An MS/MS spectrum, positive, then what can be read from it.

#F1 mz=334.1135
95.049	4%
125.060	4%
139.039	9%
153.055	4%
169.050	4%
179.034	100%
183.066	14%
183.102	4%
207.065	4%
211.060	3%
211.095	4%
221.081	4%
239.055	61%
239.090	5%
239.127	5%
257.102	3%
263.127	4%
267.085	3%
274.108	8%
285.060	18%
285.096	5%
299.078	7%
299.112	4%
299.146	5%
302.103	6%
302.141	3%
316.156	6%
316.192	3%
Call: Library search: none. No formula scored well. Fragments with one fitting formula: 139.039 C7H7O3+. It comes off at 5.3 min.

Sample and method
Source given for the study: environmental samples
Acquired on: Q Exactive
Setting: coral reef, Moorea
Material: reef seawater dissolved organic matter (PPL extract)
Extract: solid-phase extraction (PPL)
Project: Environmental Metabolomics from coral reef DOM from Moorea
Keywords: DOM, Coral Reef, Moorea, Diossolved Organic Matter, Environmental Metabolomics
